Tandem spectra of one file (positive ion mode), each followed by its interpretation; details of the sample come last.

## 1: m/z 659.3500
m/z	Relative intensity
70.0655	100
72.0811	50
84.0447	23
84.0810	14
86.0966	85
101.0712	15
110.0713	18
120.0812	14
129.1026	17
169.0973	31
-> Ion formula probably C31H47N8O8+. Another ion of the same compound would help confirm this. RT 187 s.
Assigned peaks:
  m/z 70.0655 C4H8N+
  m/z 72.0811 C4H10N+
  m/z 84.0447 C4H6NO+
  m/z 84.0810 C5H10N+
  m/z 86.0966 C5H12N+
  m/z 101.0712 C4H9N2O+
  m/z 110.0713 C5H8N3+
  m/z 120.0812 C8H10N+
  m/z 129.1026 C6H13N2O+
  m/z 169.0973 C8H13N2O2+

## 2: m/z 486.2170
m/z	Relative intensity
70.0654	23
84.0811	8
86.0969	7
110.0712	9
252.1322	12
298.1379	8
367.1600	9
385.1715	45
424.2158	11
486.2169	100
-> Fragments with one fitting formula: 110.0712 C5H8N3+, 86.0969 C5H12N+, 84.0811 C5H10N+, 70.0654 C4H8N+. Possible markers: 110.0712 (histidine immonium), 86.0969 (leucine or isoleucine immonium), 84.0811 (lysine or pipecolate immonium). RT 26 s.

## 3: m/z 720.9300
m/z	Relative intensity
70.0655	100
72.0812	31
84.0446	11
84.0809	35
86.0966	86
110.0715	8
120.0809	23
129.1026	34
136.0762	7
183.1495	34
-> Fragments with one fitting formula: 136.0762 C8H10NO+, 129.1026 C6H13N2O+, 120.0809 C8H10N+, 110.0715 C5H8N3+, 86.0966 C5H12N+, 84.0809 C5H10N+, 84.0446 C4H6NO+, 72.0812 C4H10N+, 70.0655 C4H8N+. Possible markers: 120.0809 (phenylalanine immonium), 86.0966 (leucine or isoleucine immonium), 84.0809 (lysine or pipecolate immonium). RT 264 s.

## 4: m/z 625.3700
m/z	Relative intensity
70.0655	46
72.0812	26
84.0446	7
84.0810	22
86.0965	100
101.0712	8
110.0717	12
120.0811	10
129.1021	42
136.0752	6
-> Fragments with one fitting formula: 120.0811 C8H10N+, 101.0712 C4H9N2O+, 86.0965 C5H12N+, 84.0810 C5H10N+, 84.0446 C4H6NO+, 72.0812 C4H10N+, 70.0655 C4H8N+. Possible markers: 86.0965 (leucine or isoleucine immonium), 84.0810 (lysine or pipecolate immonium), 70.0655 (proline immonium). RT 244 s.

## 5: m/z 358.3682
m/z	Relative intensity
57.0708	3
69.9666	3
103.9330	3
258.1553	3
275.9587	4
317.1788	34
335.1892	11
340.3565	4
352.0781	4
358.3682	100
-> C22H48NO2+; most likely C22H47NO2 as [M+H]+. No structure assigned. RT 408 s.

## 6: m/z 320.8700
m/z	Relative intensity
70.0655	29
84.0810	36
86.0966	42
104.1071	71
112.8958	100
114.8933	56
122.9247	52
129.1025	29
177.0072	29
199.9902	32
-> Fragments with one fitting formula: 104.1071 C5H14NO+, 86.0966 C5H12N+, 84.0810 C5H10N+, 70.0655 C4H8N+. Possible markers: 104.1071 (choline), 86.0966 (leucine or isoleucine immonium), 84.0810 (lysine or pipecolate immonium). RT 14 s.

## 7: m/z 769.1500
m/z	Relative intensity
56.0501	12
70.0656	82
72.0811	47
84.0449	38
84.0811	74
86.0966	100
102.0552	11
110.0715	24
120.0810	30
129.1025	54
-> Fragments with one fitting formula: 129.1025 C6H13N2O+, 120.0810 C8H10N+, 110.0715 C5H8N3+, 102.0552 C4H8NO2+, 86.0966 C5H12N+, 84.0811 C5H10N+, 84.0449 C4H6NO+, 72.0811 C4H10N+, 70.0656 C4H8N+, 56.0501 C3H6N+. Possible markers: 120.0810 (phenylalanine immonium), 110.0715 (histidine immonium), 86.0966 (leucine or isoleucine immonium). RT 275 s.

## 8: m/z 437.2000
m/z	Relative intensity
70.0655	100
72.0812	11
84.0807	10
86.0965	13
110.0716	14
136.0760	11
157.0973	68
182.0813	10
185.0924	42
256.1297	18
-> Fragments with one fitting formula: 157.0973 C7H13N2O2+, 136.0760 C8H10NO+, 110.0716 C5H8N3+, 86.0965 C5H12N+, 84.0807 C5H10N+, 72.0812 C4H10N+, 70.0655 C4H8N+. Possible markers: 70.0655 (proline immonium). RT 41 s.

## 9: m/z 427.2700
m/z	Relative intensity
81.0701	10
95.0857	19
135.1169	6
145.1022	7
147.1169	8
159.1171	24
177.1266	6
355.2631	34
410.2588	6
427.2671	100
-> Fragments with one fitting formula: 159.1171 C12H15+, 147.1169 C11H15+, 135.1169 C10H15+, 95.0857 C7H11+, 81.0701 C6H9+. Tentative formulas, best first: C24H35N4O3+ 0.38. RT 276 s.

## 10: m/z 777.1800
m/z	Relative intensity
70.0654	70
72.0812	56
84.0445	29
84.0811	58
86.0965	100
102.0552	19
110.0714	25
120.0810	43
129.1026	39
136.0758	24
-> Fragments with one fitting formula: 136.0758 C8H10NO+, 129.1026 C6H13N2O+, 120.0810 C8H10N+, 110.0714 C5H8N3+, 102.0552 C4H8NO2+, 86.0965 C5H12N+, 84.0811 C5H10N+, 84.0445 C4H6NO+, 72.0812 C4H10N+, 70.0654 C4H8N+. Possible markers: 136.0758 (tyrosine immonium), 120.0810 (phenylalanine immonium), 110.0714 (histidine immonium). RT 286 s.

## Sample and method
Organism or sample type: Mus musculus
MS platform: Q Exactive
Sample metadata: material: stomach; extract: methanol-water (1:1); method: reverse phase C18, positive ESI, Q Exactive
Data set: ABX 3D Mouse Plates 1-16
